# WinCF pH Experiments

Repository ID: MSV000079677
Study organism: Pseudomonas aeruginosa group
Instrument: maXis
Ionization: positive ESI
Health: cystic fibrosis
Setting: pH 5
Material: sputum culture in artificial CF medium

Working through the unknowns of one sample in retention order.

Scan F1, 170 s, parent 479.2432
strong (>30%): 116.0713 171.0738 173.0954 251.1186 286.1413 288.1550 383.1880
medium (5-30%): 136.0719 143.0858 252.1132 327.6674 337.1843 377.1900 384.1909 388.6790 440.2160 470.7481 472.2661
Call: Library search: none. Formula: undetermined. Low-mass fragments fit 143.0858 C11H11+, 116.0713 C5H10NO2+.

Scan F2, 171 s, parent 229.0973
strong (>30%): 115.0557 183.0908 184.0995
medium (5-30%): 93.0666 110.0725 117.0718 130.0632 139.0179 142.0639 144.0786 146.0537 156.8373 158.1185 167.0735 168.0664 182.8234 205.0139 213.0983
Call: Likely formula C13H12N2O2 ([M+H]+, ion C13H13N2O2+).
Annotated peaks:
184.0995 = C12H12N2+•
183.0908 = C12H11N2+
167.0735 = C12H9N+•
142.0639 = C10H8N+

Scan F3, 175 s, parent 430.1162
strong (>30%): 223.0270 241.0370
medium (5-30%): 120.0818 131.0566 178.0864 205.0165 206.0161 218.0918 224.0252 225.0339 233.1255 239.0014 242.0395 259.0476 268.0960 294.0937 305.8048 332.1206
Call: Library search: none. Formula: undetermined.

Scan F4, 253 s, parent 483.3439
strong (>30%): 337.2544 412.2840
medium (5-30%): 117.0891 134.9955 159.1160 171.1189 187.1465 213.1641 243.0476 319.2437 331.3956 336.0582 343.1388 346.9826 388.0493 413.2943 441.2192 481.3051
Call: [M+NH4]+ of C26H43NO6; a weak lead is glycocholic acid, CC(CCC(=O)NCC(=O)O)C1CCC2C3C(O)CC4CC(O)CCC4(C)C3CC(O)C12C or something close to it. Much of the strong signal is not assigned to this ion.

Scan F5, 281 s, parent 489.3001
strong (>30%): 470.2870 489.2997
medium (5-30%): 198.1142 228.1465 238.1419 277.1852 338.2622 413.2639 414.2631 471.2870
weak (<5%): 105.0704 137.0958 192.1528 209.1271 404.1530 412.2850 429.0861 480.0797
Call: Best ion formula, uncertain: C26H43NNaO6+. What was isolated is the M+1 isotope of that ion.

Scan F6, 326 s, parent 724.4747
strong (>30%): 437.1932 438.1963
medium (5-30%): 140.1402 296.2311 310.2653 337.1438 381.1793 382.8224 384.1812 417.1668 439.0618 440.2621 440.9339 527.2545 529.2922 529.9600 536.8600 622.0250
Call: Best ion formula, uncertain: C41H67NNaO8+. Another ion of the same compound would help confirm this.
Annotated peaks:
437.1932 = C24H30NaO6+
384.1812 = C22H26NO5+
337.1438 = C21H21O4+
310.2653 = C23H34+•

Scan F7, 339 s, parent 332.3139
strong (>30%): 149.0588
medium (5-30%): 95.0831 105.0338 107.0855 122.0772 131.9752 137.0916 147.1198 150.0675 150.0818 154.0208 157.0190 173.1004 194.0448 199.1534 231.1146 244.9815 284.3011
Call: Best ion formula, uncertain: C19H42NO3+. This scan alone may not settle the call. Much of the strong signal is not assigned to this ion.

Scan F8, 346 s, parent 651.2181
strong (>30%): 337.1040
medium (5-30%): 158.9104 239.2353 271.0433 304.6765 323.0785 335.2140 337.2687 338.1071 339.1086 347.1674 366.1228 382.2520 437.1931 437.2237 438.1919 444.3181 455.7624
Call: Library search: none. Ranked ion formulas (unconfirmed): C29H41NaO13P+, score 0.14.

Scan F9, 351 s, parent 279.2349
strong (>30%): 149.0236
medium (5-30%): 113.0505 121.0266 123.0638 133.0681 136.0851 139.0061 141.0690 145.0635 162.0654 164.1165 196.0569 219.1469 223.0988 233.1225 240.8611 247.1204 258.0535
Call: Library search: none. Formula: undetermined.

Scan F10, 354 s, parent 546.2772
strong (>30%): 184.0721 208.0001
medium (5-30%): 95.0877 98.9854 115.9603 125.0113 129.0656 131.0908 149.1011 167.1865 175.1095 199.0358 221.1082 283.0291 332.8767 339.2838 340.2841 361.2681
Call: Best ion formula, uncertain: C24H46NNaO9P+. Another ion of the same compound would help confirm this.
Annotated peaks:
175.1095 = C10H16NaO+
125.0113 = C5H3NO3+•

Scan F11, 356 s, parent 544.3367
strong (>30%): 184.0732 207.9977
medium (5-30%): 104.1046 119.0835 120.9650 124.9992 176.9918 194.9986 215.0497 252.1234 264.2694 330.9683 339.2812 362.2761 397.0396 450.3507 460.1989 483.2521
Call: Best ion formula, uncertain: C28H51NO7P+. This scan alone may not settle the call.
Annotated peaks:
264.2694 = C18H34N+
252.1234 = C13H18NO4+
184.0732 = C5H15NO4P+
124.9992 = C2H6O4P+

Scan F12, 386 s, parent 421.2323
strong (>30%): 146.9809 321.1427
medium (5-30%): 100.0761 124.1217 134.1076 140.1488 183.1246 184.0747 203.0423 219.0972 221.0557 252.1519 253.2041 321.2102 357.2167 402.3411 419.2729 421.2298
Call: [M+Na]+ of C18H39O7P; best candidate, uncertain: Tri(butoxyethyl)phosphate, CCCCOCCOP(=O)(OCCOCCCC)OCCOCCCC. Likely class: Organic phosphoric acids and derivatives.
Ranked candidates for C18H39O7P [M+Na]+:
Tri(butoxyethyl)phosphate, CCCCOCCOP(=O)(OCCOCCCC)OCCOCCCC: 0.69
something else: 0.31
Annotated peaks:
421.2298 = C18H39NaO7P+ precursor
357.2167 = C17H35NaO4P+
321.1427 = C12H27NaO6P+
146.9809 = C2H5NaO4P+

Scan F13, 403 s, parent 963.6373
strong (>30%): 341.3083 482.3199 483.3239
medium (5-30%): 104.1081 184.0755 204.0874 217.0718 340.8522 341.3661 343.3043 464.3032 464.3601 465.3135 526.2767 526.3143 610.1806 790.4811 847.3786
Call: Ion formula C46H97N2O14P2+; adduct and structure open. This scan alone may not settle the call.
Annotated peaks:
217.0718 = C9H13O6+
204.0874 = C8H14NO5+
184.0755 = C12H10NO+

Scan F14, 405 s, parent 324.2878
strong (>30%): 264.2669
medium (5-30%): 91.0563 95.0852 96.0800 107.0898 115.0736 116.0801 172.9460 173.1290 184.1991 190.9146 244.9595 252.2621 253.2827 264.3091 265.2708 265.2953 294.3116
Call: Ion formula C20H38NO2+; adduct and structure open. This scan alone may not settle the call. Much of the strong signal is not assigned to this ion.

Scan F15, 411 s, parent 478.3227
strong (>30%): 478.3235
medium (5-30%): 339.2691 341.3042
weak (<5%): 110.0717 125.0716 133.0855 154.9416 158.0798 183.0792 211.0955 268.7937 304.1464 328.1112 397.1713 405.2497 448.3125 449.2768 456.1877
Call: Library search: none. Formula: undetermined. Neutral losses: CH2O to 448.3125. Low-mass fragments fit 125.0716 C6H9N2O+.

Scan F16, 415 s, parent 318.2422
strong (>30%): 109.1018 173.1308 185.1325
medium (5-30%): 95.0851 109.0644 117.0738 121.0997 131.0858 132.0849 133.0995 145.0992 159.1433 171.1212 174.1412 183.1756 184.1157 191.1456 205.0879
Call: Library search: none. Formula: undetermined. Low-mass fragments fit 131.0858 C10H11+, 109.1018 C8H13+, 95.0851 C7H11+.

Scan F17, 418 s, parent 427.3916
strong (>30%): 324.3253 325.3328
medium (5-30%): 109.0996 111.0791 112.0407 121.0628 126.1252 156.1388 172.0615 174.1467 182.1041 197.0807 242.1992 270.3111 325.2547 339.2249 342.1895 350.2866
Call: Likely formula C25H50N2O3 ([M+H]+, ion C25H51N2O3+). This scan alone may not settle the call.
Ranked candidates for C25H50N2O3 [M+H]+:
carboxymethyl-dimethyl-[3-(octadecanoylamino)propyl]azanium, CCCCCCCCCCCCCCCCCC(=O)NCCC[N+](C)(C)CC(=O)[O-]: 0.23
CC(C)CCCCCCCCCCCCCCC(=O)NCCC[N+](C)(C)CC(=O)[O-]: 0.04
something else: 0.73
Annotated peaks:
324.3253 = C21H42NO+
156.1388 = C9H18NO+

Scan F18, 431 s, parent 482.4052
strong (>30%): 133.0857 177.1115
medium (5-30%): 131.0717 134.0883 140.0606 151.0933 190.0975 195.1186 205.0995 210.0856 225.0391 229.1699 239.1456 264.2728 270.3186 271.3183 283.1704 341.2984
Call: Best ion formula, uncertain: C25H56NO7+. This spectrum alone may not be enough to confirm it.

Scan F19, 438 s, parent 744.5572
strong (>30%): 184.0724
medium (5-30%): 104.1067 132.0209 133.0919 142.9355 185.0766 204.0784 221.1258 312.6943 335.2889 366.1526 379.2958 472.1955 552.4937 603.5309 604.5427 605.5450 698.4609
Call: Best ion formula, uncertain: C41H79NO8P+. Likely class: Glycerophospholipids.
Annotated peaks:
604.5427 = C35H75NO4P+
603.5309 = C39H71O4+
379.2958 = C20H44O4P+
204.0784 = C8H15NO3P+
184.0724 = C5H15NO4P+
104.1067 = C5H14NO+

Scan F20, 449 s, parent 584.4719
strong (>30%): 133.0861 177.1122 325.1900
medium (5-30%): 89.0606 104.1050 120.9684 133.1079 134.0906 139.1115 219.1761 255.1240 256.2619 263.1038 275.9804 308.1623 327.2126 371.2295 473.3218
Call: [M+NH4]+ of C30H62O9; a weak lead is CCCCCCCCCCCCCCOCCOCCOCCOCCOCCOCCOCCOCCO or something close to it.

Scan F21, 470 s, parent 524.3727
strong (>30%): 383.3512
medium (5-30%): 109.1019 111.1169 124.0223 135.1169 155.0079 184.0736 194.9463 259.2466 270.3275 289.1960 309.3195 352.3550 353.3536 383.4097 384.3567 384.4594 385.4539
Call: Best ion formula, uncertain: C26H55NO7P+.
Annotated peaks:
383.3512 = C24H47O3+
352.3550 = C23H46NO+
184.0736 = C5H15NO4P+
135.1169 = C10H15+
111.1169 = C8H15+
109.1019 = C8H13+

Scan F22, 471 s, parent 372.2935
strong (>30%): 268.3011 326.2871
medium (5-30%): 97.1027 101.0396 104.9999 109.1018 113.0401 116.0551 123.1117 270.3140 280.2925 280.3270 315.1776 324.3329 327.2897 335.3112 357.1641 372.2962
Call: Best ion formula, uncertain: C21H42NO2S+.

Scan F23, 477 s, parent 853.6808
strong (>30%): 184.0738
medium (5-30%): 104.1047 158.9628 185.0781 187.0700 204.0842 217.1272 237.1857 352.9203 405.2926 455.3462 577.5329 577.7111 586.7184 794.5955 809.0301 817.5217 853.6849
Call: Best ion formula, uncertain: C49H94N2O7P+.

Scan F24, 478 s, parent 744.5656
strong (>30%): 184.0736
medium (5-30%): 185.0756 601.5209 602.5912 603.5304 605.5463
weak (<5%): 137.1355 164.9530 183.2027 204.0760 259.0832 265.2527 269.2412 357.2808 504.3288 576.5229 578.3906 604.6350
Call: Tentatively the lipid SM 35:4;O3 (C40H75N2O7P, [M+NH4]+).
Annotated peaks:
357.2808 = C24H37O2+
265.2527 = C18H33O+
184.0736 = C5H15NO4P+

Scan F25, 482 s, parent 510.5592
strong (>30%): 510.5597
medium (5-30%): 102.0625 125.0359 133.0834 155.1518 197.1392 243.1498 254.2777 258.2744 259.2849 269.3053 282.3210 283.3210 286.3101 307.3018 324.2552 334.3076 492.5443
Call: Best ion formula, uncertain: C34H72NO+.
